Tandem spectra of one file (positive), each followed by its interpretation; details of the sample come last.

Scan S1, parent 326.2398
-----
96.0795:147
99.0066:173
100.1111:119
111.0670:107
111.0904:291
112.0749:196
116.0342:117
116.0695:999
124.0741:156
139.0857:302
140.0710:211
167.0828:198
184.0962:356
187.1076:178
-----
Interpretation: Small ions: 116.0695 C5H10NO2+, 100.1111 C6H14N+. Candidate ion formulas, none certain: C17H32N3O3+ 0.11. It comes off at 5.3 min.

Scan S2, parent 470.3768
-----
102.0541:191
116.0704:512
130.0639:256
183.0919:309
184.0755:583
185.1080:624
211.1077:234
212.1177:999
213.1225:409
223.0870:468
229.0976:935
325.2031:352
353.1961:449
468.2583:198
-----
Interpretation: Small ions: 116.0704 C5H10NO2+, 102.0541 C4H8NO2+. It comes off at 5.4 min.

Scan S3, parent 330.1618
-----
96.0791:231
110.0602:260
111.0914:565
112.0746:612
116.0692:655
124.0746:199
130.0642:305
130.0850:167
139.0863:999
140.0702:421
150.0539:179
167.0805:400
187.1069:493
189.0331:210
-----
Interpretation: Small ions: 116.0692 C5H10NO2+. It comes off at 5.4 min.

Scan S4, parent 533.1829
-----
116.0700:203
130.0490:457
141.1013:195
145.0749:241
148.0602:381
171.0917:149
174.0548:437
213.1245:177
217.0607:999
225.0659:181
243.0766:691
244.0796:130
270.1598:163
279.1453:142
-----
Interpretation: Small ions: 116.0700 C5H10NO2+. It comes off at 5.4 min.

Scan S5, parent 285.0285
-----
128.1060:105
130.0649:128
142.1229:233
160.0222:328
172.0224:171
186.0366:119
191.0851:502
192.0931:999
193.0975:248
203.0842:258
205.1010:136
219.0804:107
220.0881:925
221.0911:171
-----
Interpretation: Reads as calcium adduct ion (CaC10H14N2O3Cl+). It comes off at 5.5 min.

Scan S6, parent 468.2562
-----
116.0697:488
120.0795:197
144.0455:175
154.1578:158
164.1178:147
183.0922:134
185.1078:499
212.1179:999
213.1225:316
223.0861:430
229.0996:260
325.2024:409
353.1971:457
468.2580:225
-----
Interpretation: Small ions: 154.1578 C10H20N+, 116.0697 C5H10NO2+. It comes off at 5.5 min.

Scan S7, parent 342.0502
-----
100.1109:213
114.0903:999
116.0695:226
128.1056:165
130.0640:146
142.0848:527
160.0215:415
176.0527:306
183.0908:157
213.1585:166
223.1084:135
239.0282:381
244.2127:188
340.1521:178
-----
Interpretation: Best ion formula, uncertain: C16H12N3O4S+. This scan alone may not settle the call. It comes off at 5.5 min.

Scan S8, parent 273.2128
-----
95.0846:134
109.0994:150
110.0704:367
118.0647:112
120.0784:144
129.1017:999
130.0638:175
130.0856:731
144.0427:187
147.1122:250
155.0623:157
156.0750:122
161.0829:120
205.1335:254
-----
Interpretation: Candidate ion formulas, none certain: C14H29N2O3+ 0.12. It comes off at 5.5 min.

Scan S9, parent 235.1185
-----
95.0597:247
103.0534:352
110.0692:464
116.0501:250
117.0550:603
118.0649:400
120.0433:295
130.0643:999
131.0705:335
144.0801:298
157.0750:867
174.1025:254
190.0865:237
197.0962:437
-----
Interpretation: Best ion formula, uncertain: C16H15N2+. This scan alone may not settle the call. It comes off at 5.6 min.
Annotated peaks: 95.0597: C5H7N2+ | 103.0534: C8H7+ | 116.0501: C8H6N+ | 118.0649: C8H8N+ | 130.0643: C9H8N+ | 144.0801: C10H10N+ | 157.0750: C10H9N2+

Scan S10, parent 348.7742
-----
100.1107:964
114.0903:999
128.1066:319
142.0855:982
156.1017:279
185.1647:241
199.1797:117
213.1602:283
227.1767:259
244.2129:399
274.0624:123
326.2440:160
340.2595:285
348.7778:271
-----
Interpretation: Small ions: 100.1107 C6H14N+. It comes off at 5.6 min.

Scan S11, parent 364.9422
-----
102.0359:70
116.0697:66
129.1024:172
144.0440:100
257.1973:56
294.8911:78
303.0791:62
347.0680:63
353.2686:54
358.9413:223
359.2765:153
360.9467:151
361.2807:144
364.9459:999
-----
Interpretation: Small ions: 116.0697 C5H10NO2+. It comes off at 5.6 min.

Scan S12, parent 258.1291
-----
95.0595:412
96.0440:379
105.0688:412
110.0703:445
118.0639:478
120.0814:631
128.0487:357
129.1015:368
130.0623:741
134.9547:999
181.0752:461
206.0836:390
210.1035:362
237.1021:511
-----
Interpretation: Best ion formula, uncertain: C12H20NO5+. This scan alone may not settle the call. Some main peaks are unassigned, so the spectrum may be mixed. It comes off at 5.7 min.

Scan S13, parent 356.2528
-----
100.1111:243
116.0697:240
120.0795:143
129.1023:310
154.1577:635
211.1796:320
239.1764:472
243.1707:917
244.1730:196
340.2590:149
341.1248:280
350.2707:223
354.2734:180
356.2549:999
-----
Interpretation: C18H34N3O4+; most likely C18H33N3O4 as [M+H]+. No structure assigned. Likely class: Carboxylic acids and derivatives. This scan alone may not settle the call. It comes off at 5.7 min.
Annotated peaks: 100.1111: C6H14N+ | 116.0697: C5H10NO2+ | 120.0795: C8H10N+ | 154.1577: C10H20N+ | 211.1796: C12H23N2O+ | 239.1764: C13H23N2O2+ | 356.2549: precursor

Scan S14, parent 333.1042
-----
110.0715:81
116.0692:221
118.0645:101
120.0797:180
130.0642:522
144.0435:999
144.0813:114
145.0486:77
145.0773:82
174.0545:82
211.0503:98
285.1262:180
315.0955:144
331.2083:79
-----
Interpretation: Precursor loses H2O to 315.0955. Small ions: 116.0692 C5H10NO2+. Candidate ion formulas, none certain: C16H17N2O6+ 0.45. It comes off at 5.7 min.

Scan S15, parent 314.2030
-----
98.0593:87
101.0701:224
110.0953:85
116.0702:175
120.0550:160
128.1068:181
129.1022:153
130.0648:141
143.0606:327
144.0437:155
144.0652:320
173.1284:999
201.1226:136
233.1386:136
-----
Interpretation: Small ions: 116.0702 C5H10NO2+, 101.0701 C4H9N2O+. It comes off at 5.8 min.

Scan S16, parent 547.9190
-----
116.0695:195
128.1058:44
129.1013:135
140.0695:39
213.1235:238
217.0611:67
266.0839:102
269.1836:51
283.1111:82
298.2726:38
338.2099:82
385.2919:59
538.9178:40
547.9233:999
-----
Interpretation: Small ions: 116.0695 C5H10NO2+. It comes off at 5.8 min.

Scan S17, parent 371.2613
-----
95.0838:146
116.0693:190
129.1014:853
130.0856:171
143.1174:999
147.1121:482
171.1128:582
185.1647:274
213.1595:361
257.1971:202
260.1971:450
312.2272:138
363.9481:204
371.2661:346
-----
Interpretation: Small ions: 116.0693 C5H10NO2+. Candidate ion formulas, none certain: C18H35N4O4+ 0.10. It comes off at 5.8 min.

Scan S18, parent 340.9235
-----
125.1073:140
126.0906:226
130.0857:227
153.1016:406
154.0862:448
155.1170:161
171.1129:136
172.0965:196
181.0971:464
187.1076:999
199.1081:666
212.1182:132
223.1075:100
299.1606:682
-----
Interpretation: Small ions: 125.1073 C7H13N2+. It comes off at 5.8 min.

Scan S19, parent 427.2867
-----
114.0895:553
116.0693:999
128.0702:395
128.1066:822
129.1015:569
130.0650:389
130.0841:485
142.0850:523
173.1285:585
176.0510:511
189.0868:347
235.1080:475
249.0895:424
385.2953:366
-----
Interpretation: Best ion formula, uncertain: C21H39N4O5+. Another ion of the same compound would help confirm this. It comes off at 5.8 min.
Annotated peaks: 116.0693: C5H10NO2+ | 128.0702: C6H10NO2+ | 128.1066: C7H14NO+ | 130.0650: C9H8N+ | 142.0850: C7H12NO2+ | 173.1285: C8H17N2O2+ | 189.0868: C7H13N2O4+

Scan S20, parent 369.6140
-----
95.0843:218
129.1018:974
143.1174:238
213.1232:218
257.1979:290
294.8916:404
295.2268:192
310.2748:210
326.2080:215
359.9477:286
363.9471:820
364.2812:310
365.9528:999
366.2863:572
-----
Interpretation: Unknown. It comes off at 5.9 min.

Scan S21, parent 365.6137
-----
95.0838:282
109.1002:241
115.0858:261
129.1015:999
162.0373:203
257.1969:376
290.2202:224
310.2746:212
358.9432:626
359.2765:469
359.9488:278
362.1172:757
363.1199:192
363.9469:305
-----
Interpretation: Small ions: 115.0858 C5H11N2O+. It comes off at 5.9 min.

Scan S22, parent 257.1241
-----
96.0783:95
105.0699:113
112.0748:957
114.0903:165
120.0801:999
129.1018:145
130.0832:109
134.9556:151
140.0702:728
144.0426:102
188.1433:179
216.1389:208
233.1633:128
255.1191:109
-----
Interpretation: Candidate ion formulas, none certain: C15H17N2O2+ 0.09. It comes off at 5.9 min.

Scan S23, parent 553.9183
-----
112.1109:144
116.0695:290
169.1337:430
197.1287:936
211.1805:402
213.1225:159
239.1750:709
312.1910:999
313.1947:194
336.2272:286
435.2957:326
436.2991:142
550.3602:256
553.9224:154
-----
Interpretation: Small ions: 116.0695 C5H10NO2+, 112.1109 C7H14N+. It comes off at 5.9 min.

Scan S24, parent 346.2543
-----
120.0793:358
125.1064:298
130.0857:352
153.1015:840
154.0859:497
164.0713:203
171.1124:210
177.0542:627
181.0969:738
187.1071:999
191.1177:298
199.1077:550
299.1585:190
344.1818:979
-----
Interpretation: Unknown. It comes off at 6.0 min.

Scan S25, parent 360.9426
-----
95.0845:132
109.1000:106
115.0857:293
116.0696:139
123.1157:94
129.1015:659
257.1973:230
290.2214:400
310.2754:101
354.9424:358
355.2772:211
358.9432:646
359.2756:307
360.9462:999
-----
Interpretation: Small ions: 116.0696 C5H10NO2+, 115.0857 C5H11N2O+. It comes off at 6.0 min.

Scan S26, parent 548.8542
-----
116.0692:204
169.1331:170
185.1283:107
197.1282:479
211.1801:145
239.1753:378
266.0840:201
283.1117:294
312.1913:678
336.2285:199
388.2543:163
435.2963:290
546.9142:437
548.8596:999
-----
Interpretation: Small ions: 116.0692 C5H10NO2+. It comes off at 6.0 min.

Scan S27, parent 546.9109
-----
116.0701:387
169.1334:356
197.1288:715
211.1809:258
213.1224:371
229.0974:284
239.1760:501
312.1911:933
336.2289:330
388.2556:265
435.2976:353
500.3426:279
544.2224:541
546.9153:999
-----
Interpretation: Small ions: 116.0701 C5H10NO2+. It comes off at 6.0 min.

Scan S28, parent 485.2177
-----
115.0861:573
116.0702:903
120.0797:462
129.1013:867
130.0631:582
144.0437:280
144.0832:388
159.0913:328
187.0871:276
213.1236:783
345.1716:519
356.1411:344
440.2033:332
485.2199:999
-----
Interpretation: Small ions: 116.0702 C5H10NO2+, 115.0861 C5H11N2O+. It comes off at 6.0 min.

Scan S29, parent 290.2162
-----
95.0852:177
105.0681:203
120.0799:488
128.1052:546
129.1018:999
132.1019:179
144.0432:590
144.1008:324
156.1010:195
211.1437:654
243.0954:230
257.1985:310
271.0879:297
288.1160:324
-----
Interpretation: Unknown. It comes off at 6.0 min.

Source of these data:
Organism or sample type: Photorhabdus or Xenorhabdus
MS platform: impact
Preparation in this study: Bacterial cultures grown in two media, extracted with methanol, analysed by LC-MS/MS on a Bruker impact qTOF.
Method: Bruker impact qTOF LC-MS/MS
Extract: methanol
Material: bacterial culture extract
Title: PhotoXeno Thai screen
Keywords: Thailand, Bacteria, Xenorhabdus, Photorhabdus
